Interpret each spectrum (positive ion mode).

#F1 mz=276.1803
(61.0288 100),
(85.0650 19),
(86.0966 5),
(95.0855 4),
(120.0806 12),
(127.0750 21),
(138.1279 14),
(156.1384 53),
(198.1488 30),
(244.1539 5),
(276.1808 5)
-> Best ion formula, uncertain: C13H26NO5+. Retention time: 1.9 min.
Peak assignments: 276.1808: precursor; 244.1539: C12H22NO4+ (loss of CH4O); 198.1488: C11H20NO2+ (loss of C2H6O3); 156.1384: C9H18NO+; 138.1279: C9H16N+; 127.0750: C7H11O2+; 120.0806: C8H10N+; 95.0855: C7H11+; 86.0966: C5H12N+; 85.0650: C5H9O+; 61.0288: C2H5O2+

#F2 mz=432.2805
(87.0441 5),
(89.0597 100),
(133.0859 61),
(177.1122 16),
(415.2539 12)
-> [M+NH4]+ of C18H38O10, probably Nonaethylene glycol, OCCOCCOCCOCCOCCOCCOCCOCCOCCO. Likely class: Organooxygen compounds. Retention time: 1.9 min.
Structure candidates for C18H38O10 [M+NH4]+, most likely first: Nonaethylene glycol, OCCOCCOCCOCCOCCOCCOCCOCCOCCO 0.88; other 0.12
Peak assignments: 415.2539: C18H39O10+ (loss of NH3); 177.1122: C8H17O4+; 133.0859: C6H13O3+; 89.0597: C4H9O2+; 87.0441: C4H7O2+

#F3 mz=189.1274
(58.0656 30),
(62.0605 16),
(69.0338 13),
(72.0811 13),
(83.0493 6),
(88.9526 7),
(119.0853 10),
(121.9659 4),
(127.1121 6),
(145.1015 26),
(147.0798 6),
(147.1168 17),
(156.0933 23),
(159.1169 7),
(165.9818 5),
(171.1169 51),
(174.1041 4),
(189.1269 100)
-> C13H17O+; most likely C13H16O as [M+H]+. No structure assigned. Retention time: 2.0 min.
Structure candidates for C13H16O [M+H]+, most likely first: 2-methyl-3-prop-2-enyl-1,6,7,7a-tetrahydroinden-5-one, C=CCC1=C(C)CC2CCC(=O)C=C12 0.14; 6,10-dimethyl-4-methylidenespiro[4.5]deca-6,9-dien-8-one, C=C1CCCC12C(C)=CC(=O)C=C2C 0.09; 4,6,10-trimethylspiro[4.5]deca-3,6,9-trien-8-one, CC1=CCCC12C(C)=CC(=O)C=C2C 0.07; other 0.70
Peak assignments: 189.1269: precursor; 171.1169: C13H15+ (loss of H2O); 159.1169: C12H15+ (loss of CH2O); 156.0933: C12H12+•; 147.1168: C11H15+ (loss of C2H2O); 147.0798: C10H11O+ (loss of C3H6); 145.1015: C11H13+ (loss of C2H4O); 119.0853: C9H11+ (loss of C4H6O); 83.0493: C5H7O+; 69.0338: C4H5O+

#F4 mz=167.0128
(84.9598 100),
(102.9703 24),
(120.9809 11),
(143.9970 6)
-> Likely inorganic or metal-containing ion. Retention time: 2.0 min.

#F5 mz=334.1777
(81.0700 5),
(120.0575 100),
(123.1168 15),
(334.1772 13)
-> C16H29ClNO4+; most likely C16H28ClNO4 as [M+H]+. No structure assigned. Retention time: 2.0 min.
Structure candidates for C16H28ClNO4 [M+H]+, most likely first: CC1(C)CC(OC(=O)CCCC(=O)O)CC(C)(C)N1CCCl (in silico) 0.14; other 0.86
Peak assignments: 334.1772: precursor; 123.1168: C9H15+; 120.0575: C5H11ClN+; 81.0700: C6H9+

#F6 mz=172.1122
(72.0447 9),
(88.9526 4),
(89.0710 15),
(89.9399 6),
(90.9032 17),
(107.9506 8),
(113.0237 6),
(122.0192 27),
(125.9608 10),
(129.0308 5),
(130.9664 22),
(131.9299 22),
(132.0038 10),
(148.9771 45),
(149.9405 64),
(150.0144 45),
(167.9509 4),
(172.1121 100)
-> Formula: undetermined. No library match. Retention time: 1.8 min.

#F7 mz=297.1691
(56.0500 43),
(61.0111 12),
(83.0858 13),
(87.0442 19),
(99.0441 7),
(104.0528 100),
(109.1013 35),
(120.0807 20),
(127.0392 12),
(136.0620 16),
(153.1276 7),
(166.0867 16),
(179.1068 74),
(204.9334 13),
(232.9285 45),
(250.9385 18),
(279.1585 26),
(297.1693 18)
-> Neutral losses: H2O to 279.1585. Fragments with one fitting formula: 153.1276 C10H17O+, 127.0392 C6H7O3+, 120.0807 C8H10N+, 109.1013 C8H13+, 99.0441 C5H7O2+, 87.0442 C4H7O2+, 83.0858 C6H11+, 56.0500 C3H6N+. Formula: undetermined. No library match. Retention time: 1.8 min.

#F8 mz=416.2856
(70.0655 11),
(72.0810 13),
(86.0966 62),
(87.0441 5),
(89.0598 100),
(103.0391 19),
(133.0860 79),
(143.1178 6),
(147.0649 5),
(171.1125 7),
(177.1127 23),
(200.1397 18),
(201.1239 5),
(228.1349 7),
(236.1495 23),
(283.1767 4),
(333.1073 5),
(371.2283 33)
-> Best ion formula, uncertain: C18H42NO9+. Likely class: Organooxygen compounds. Retention time: 1.8 min.
Peak assignments: 371.2283: C16H35O9+ (loss of C2H7N); 177.1127: C8H17O4+; 147.0649: C6H11O4+; 133.0860: C6H13O3+; 103.0391: C4H7O3+; 89.0598: C4H9O2+; 87.0441: C4H7O2+

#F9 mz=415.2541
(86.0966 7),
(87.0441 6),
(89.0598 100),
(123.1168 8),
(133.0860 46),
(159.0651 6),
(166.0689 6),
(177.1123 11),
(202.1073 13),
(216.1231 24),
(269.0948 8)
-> [M+H]+ of C18H38O10, probably Nonaethylene glycol, OCCOCCOCCOCCOCCOCCOCCOCCOCCO. Likely class: Organooxygen compounds. Retention time: 1.9 min.
Structure candidates for C18H38O10 [M+H]+, most likely first: Nonaethylene glycol, OCCOCCOCCOCCOCCOCCOCCOCCOCCO 0.85; other 0.15
Peak assignments: 177.1123: C8H17O4+; 159.0651: C7H11O4+; 133.0860: C6H13O3+; 123.1168: C9H15+; 89.0598: C4H9O2+; 87.0441: C4H7O2+

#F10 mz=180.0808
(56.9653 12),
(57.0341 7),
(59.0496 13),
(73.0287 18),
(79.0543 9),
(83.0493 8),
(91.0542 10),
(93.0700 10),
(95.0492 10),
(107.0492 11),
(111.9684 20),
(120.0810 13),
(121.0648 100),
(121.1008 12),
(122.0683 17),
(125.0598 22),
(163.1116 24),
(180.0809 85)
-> Best ion formula, uncertain: C13H10N+. Much of the strong signal is not assigned to this ion. Retention time: 1.9 min.

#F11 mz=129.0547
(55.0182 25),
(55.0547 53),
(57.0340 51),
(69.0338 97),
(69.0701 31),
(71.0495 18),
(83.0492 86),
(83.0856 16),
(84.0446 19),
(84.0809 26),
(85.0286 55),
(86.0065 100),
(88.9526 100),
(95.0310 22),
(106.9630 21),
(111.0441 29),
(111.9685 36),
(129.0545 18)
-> Neutral losses: H2O to 111.0441, CH2O2 to 83.0492, C2H4O2 to 69.0338, C2H2O3 to 55.0547. Fragments with one fitting formula: 111.0441 C6H7O2+, 85.0286 C4H5O2+, 84.0446 C4H6NO+, 83.0492 C5H7O+, 71.0495 C4H7O+, 69.0701 C5H9+, 69.0338 C4H5O+, 57.0340 C3H5O+, 55.0547 C4H7+, 55.0182 C3H3O+. Formula: undetermined. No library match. Retention time: 1.8 min.

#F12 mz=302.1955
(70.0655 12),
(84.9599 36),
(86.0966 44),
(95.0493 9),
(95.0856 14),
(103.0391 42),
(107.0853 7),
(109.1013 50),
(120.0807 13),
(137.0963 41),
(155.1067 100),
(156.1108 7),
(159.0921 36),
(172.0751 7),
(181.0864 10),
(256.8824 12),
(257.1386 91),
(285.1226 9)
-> Best ion formula, uncertain: C15H28NO5+. Retention time: 1.9 min.
Peak assignments: 257.1386: C13H21O5+ (loss of C2H7N); 155.1067: C9H15O2+; 137.0963: C9H13O+; 120.0807: C8H10N+; 109.1013: C8H13+; 107.0853: C8H11+; 103.0391: C4H7O3+; 95.0856: C7H11+; 95.0493: C6H7O+; 86.0966: C5H12N+; 70.0655: C4H8N+

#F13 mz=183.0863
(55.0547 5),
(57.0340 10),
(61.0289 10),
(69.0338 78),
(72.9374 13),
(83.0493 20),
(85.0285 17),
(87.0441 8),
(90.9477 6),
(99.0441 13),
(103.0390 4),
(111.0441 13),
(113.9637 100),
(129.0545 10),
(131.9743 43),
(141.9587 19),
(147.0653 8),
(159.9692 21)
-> Fragments with one fitting formula: 61.0289 C2H5O2+. Formula: undetermined. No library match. Retention time: 2.0 min.

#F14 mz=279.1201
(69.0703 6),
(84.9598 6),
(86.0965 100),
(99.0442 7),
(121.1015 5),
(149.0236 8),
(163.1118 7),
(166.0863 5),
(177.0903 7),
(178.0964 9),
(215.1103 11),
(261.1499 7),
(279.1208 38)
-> Fragments with one fitting formula: 163.1118 C11H15O+, 99.0442 C5H7O2+, 86.0965 C5H12N+, 69.0703 C5H9+. Formula: undetermined. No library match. Retention time: 1.9 min.

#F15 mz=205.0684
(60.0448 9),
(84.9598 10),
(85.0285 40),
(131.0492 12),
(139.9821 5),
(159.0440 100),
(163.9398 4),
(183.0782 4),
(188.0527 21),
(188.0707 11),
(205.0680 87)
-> Best ion formula, uncertain: C6H14NaO6+. This scan alone may not settle the call. Retention time: 1.8 min.

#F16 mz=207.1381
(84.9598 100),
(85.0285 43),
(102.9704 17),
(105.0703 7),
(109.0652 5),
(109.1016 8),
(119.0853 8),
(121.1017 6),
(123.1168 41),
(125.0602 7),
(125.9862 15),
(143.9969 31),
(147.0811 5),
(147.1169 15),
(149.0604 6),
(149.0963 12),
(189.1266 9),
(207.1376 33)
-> C13H19O2+; most likely C13H18O2 as [M+H]+. No structure assigned. Much of the strong signal is not assigned to this ion. Retention time: 2.0 min.

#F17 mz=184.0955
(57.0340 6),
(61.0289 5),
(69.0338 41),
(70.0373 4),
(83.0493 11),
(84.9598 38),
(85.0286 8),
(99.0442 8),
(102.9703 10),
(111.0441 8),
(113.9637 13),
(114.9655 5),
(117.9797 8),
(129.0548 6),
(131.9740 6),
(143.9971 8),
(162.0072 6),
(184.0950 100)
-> Fragments with one fitting formula: 129.0548 C6H9O3+, 111.0441 C6H7O2+, 99.0442 C5H7O2+, 85.0286 C4H5O2+, 83.0493 C5H7O+, 69.0338 C4H5O+, 61.0289 C2H5O2+, 57.0340 C3H5O+. Formula: undetermined. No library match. Retention time: 2.0 min.

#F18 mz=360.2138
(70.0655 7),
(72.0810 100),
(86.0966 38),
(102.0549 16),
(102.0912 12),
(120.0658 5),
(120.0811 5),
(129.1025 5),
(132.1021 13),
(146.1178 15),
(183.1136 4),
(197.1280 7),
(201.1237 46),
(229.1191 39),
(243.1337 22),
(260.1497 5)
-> C16H30N3O6+; most likely C16H29N3O6 as [M+H]+. No structure assigned. Retention time: 1.8 min.
Structure candidates for C16H29N3O6 [M+H]+, most likely first: Val-Glu-Ile, CCC(C)C(NC(=O)C(CCC(=O)O)NC(=O)C(N)C(C)C)C(=O)O 0.07; Glu-Val-Ile, CCC(C)C(NC(=O)C(NC(=O)C(N)CCC(=O)O)C(C)C)C(=O)O 0.03; other 0.90
Peak assignments: 260.1497: C12H22NO5+; 243.1337: C11H19N2O4+; 229.1191: C10H17N2O4+; 201.1237: C9H17N2O3+; 197.1280: C10H17N2O2+; 183.1136: C9H15N2O2+; 146.1178: C7H16NO2+; 132.1021: C6H14NO2+; 129.1025: C6H13N2O+; 120.0811: C8H10N+; 120.0658: C4H10NO3+; 102.0912: C5H12NO+; 102.0549: C4H8NO2+; 86.0966: C5H12N+; 72.0810: C4H10N+; 70.0655: C4H8N+

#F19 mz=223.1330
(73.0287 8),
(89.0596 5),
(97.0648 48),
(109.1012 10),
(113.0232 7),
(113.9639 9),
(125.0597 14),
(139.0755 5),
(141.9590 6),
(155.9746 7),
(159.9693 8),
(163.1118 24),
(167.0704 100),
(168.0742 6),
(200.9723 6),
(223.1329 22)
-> C13H19O3+; most likely C13H18O3 as [M+H]+. No structure assigned. Retention time: 2.0 min.
Peak assignments: 223.1329: precursor; 167.0704: C9H11O3+ (loss of C4H8); 163.1118: C11H15O+ (loss of C2H4O2); 139.0755: C8H11O2+ (loss of C5H8O); 125.0597: C7H9O2+ (loss of C6H10O); 113.0232: C5H5O3+; 109.1012: C8H13+; 97.0648: C6H9O+; 73.0287: C3H5O2+

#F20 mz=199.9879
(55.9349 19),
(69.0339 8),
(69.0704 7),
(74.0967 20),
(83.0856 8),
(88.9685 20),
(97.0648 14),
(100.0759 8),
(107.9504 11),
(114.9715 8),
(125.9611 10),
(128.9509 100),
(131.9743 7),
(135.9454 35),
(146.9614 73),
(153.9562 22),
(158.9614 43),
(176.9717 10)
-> Likely inorganic or metal-containing ion. Retention time: 1.8 min.

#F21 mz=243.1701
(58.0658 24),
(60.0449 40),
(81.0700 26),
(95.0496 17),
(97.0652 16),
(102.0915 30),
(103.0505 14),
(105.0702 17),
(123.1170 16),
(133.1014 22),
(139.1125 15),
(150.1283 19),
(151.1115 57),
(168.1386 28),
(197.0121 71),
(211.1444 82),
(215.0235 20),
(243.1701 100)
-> Best ion formula, uncertain: C12H23N2O3+. Retention time: 2.0 min.
Peak assignments: 243.1701: precursor; 211.1444: C11H19N2O2+ (loss of CH4O); 168.1386: C10H18NO+ (loss of C2H5NO2); 151.1115: C10H15O+ (loss of C2H8N2O2); 150.1283: C10H16N+ (loss of C2H7NO3); 139.1125: C9H15O+; 133.1014: C10H13+; 123.1170: C9H15+; 105.0702: C8H9+; 103.0505: C3H7N2O2+; 102.0915: C5H12NO+; 97.0652: C6H9O+; 95.0496: C6H7O+; 81.0700: C6H9+; 60.0449: C2H6NO+; 58.0658: C3H8N+

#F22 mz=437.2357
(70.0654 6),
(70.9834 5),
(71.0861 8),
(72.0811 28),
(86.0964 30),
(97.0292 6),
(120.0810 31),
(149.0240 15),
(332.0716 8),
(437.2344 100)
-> Fragments with one fitting formula: 120.0810 C8H10N+, 97.0292 C5H5O2+, 86.0964 C5H12N+, 72.0811 C4H10N+, 71.0861 C5H11+, 70.0654 C4H8N+. Formula: undetermined. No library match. Retention time: 1.9 min.

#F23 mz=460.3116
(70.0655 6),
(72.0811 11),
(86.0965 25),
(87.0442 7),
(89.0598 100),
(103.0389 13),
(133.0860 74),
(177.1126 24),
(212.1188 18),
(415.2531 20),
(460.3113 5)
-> Best ion formula, uncertain: C20H46NO10+. Likely class: Organooxygen compounds. Retention time: 1.9 min.
Peak assignments: 460.3113: precursor; 415.2531: C18H39O10+ (loss of C2H7N); 212.1188: C15H16O+•; 177.1126: C8H17O4+; 133.0860: C6H13O3+; 103.0389: C4H7O3+; 89.0598: C4H9O2+; 87.0442: C4H7O2+

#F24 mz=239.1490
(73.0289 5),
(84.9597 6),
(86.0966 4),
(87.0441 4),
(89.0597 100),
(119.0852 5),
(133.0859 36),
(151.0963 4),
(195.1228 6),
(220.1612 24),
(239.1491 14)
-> [M+H]+ of C10H22O6, probably pentaethylene glycol, OCCOCCOCCOCCOCCO. Retention time: 1.9 min.
Structure candidates for C10H22O6 [M+H]+, most likely first: pentaethylene glycol, OCCOCCOCCOCCOCCO 0.77; other 0.23
Peak assignments: 239.1491: precursor; 195.1228: C8H19O5+ (loss of C2H4O); 151.0963: C6H15O4+ (loss of C4H8O2); 133.0859: C6H13O3+; 119.0852: C9H11+; 89.0597: C4H9O2+; 87.0441: C4H7O2+; 73.0289: C3H5O2+

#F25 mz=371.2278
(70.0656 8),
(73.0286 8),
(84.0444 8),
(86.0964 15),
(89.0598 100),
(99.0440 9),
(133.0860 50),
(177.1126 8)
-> Fragments with one fitting formula: 133.0860 C6H13O3+, 99.0440 C5H7O2+, 89.0598 C4H9O2+, 86.0964 C5H12N+, 84.0444 C4H6NO+, 73.0286 C3H5O2+, 70.0656 C4H8N+. Formula: undetermined. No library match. Retention time: 1.8 min.

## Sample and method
Source given for the study: environmental samples
Acquired on: Q Exactive
Preparation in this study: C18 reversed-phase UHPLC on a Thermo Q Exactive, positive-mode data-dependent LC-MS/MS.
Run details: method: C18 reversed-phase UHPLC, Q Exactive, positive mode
Dataset: EMP 500 Metabolomics
Accession: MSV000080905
